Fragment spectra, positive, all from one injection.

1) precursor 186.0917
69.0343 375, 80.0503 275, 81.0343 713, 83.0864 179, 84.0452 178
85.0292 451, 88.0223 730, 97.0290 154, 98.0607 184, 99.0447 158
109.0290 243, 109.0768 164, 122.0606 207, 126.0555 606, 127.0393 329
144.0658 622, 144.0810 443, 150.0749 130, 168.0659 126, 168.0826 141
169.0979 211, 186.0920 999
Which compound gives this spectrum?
Best ion formula, uncertain: C12H12NO+. RT = 11.2 min

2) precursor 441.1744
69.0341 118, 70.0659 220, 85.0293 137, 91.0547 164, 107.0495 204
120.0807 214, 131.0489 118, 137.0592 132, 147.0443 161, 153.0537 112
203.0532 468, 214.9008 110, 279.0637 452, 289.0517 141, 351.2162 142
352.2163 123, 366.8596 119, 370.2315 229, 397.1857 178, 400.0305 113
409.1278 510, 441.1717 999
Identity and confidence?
Mass differences fit CO2 to 397.1857. Low-mass fragments fit 107.0495 C7H7O+, 91.0547 C7H7+, 85.0293 C4H5O2+, 70.0659 C4H8N+, 69.0341 C4H5O+. RT = 11.2 min

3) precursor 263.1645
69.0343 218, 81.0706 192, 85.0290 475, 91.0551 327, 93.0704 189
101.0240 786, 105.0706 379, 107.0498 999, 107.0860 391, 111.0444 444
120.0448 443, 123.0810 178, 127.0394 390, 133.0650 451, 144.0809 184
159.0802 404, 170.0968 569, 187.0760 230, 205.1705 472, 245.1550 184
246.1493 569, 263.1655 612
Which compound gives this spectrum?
Mass differences fit H2O to 245.1550. Low-mass fragments fit 133.0650 C9H9O+, 127.0394 C6H7O3+, 123.0810 C8H11O+, 111.0444 C6H7O2+, 107.0860 C8H11+, 107.0498 C7H7O+, 105.0706 C8H9+, 101.0240 C4H5O3+, 93.0704 C7H9+, 91.0551 C7H7+, 85.0290 C4H5O2+, 81.0706 C6H9+, 69.0343 C4H5O+. RT = 11.2 min

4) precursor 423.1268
58.0423 68, 73.0292 229 C3H5O2+, 80.0552 135, 86.0970 38, 87.0450 103 C4H7O2+
89.0604 999 C4H9O2+, 102.0682 65, 107.0497 103 C7H7O+, 107.0712 61 C4H11O3+, 133.0865 491 C6H13O3+
155.0994 48, 177.1124 221 C8H17O4+, 188.0709 34, 199.1257 108, 221.1392 158 C10H21O5+
243.1524 81, 283.1756 33, 318.1817 42, 406.2506 155, 406.7508 116
414.7661 47, 423.1260 232 precursor
Identity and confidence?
Best ion formula, uncertain: C18H24NaO10+. Another ion of the same compound would help confirm this. Confidence 0.70. RT = 11.2 min

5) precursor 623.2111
205.0477 716 C9H10NaO4+, 206.0517 56, 218.0559 17, 415.1363 17, 429.1534 38 C21H26NaO8+
623.2108 999 precursor
Annotation?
Ion C31H36NaO12+, likely [M+Na]+ of C31H36O12; structure open. Confidence 0.89. RT = 11.2 min

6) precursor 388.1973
70.0658 54, 86.0969 67, 89.0604 373 C4H9O2+, 91.0550 75 C7H7+, 95.0863 56 C7H11+
107.0498 999 C7H7O+, 108.0532 74, 109.0290 49 C6H5O2+, 131.0492 83 C9H7O+, 133.0862 72 C6H13O3+
136.0760 158, 137.0598 52 C8H9O2+, 165.0549 141 C9H9O3+, 167.0711 68 C9H11O3+, 177.0556 69 C10H9O3+
177.1124 53 C8H17O4+, 181.0503 62 C9H9O4+, 209.1539 61 C13H21O2+, 352.2475 50, 370.2598 57
371.1547 52, 371.2266 328
What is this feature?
Ion C18H30NO8+, likely [M+NH4]+ of C18H26O8; structure open. Confidence 0.78. RT = 11.2 min

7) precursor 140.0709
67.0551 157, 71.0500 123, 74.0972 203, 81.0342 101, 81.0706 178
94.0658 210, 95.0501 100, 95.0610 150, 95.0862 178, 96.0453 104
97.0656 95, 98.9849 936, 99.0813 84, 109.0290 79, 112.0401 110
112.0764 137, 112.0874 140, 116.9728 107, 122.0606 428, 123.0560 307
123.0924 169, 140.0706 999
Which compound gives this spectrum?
Composition C7H10NO2+; not identified further. RT = 11.2 min

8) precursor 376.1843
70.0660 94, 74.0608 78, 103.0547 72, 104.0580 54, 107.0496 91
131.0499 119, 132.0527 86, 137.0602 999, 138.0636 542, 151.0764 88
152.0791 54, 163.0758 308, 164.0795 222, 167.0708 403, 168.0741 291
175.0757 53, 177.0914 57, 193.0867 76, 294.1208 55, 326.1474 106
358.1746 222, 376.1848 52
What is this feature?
Mass differences fit H2O to 358.1746. Low-mass fragments fit 151.0764 C9H11O2+, 107.0496 C7H7O+, 103.0547 C8H7+, 74.0608 C3H8NO+, 70.0660 C4H8N+. RT = 11.1 min

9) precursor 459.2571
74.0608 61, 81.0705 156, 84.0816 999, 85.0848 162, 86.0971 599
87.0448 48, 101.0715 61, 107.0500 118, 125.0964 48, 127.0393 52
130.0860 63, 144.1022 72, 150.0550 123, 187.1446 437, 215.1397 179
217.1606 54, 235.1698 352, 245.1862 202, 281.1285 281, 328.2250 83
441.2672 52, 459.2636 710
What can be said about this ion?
Low-mass fragments fit 144.1022 C7H14NO2+, 127.0393 C6H7O3+, 107.0500 C7H7O+, 101.0715 C4H9N2O+, 86.0971 C5H12N+, 84.0816 C5H10N+, 81.0705 C6H9+, 74.0608 C3H8NO+. RT = 11.2 min

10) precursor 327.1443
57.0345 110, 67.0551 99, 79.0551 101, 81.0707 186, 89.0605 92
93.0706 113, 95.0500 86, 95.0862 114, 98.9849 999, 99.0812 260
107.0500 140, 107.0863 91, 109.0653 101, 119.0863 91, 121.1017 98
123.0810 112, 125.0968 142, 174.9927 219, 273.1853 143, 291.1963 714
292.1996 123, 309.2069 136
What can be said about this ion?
Best ion formula, uncertain: C16H23O7+. Another ion of the same compound would help confirm this. Much of the strong signal is not assigned to this ion. RT = 11.1 min

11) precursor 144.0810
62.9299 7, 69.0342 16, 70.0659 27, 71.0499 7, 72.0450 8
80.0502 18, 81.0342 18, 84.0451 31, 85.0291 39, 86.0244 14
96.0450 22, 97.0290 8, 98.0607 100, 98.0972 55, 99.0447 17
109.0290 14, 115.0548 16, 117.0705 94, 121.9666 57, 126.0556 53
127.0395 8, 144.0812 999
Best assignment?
Best ion formula, uncertain: C10H10N+. RT = 11.2 min

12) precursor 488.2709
73.0292 999 C3H5O2+, 74.0326 31, 89.0604 174 C4H9O2+, 133.0865 80 C6H13O3+, 177.1127 37
205.1075 51 C9H17O5+, 415.2547 75 C18H39O10+ loss of C2H3NO2, 443.2497 74 C19H39O11+ loss of CH3NO, 444.2559 24, 488.2726 307 precursor
Annotation?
Best ion formula, uncertain: C20H42NO12+. Confidence 0.59. RT = 11.2 min.
Ranked candidates for C20H38O12 [M+NH4]+: 0.12 O=COCCOCCOCCOCCOCCOCCOCCOCCOCCOC=O (in silico); 0.07 O=C(O)CCOCCOCCOCCOCCOCCOCCOCCOCCC(=O)O; 0.81 something else

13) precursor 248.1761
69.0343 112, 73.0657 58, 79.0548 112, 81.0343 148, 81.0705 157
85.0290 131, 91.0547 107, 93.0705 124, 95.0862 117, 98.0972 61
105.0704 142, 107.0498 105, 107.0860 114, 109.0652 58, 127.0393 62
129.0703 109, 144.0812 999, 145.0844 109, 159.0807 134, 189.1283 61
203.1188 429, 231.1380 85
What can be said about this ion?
Mass differences fit C2H7N to 203.1188. Ranked ion formulas (unconfirmed): C14H22N3O+ 0.60. The first would be C14H21N3O as [M+H]+. If C14H22N3O+: fragments: 203.1188 C12H15N2O+, 189.1283 C13H17O+, 159.0807 C11H11O+, 144.0812 C10H10N+, 129.0703 C10H9+, 109.0652 C7H9O+, 107.0860 C8H11+, 107.0498 C7H7O+, 105.0704 C8H9+, 98.0972 C6H12N+, 95.0862 C7H11+, 93.0705 C7H9+, 91.0547 C7H7+, 81.0705 C6H9+, 81.0343 C5H5O+, 79.0548 C6H7+, 73.0657 C4H9O+, 69.0343 C4H5O+. RT = 11.2 min

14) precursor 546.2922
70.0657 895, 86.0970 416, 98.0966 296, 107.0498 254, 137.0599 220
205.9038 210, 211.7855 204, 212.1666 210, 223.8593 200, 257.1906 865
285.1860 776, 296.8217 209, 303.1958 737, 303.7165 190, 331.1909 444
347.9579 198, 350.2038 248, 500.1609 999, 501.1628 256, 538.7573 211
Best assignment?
Best ion formula, uncertain: C26H44NO11+. RT = 11.2 min

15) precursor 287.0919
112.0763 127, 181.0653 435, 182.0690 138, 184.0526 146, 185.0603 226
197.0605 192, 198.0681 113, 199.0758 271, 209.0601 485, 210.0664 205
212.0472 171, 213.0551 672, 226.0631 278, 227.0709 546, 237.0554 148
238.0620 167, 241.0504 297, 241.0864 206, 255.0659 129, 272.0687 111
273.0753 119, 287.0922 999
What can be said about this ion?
Mass differences fit CH4O to 255.0659, CH2O2 to 241.0864, C2H6O to 241.0504, C2H4O2 to 227.0709. Low-mass fragments fit 112.0763 C6H10NO+. RT = 11.2 min

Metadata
Organism: Cyrtopodium glutiniferum
Acquired on: Q Exactive Plus
Preparation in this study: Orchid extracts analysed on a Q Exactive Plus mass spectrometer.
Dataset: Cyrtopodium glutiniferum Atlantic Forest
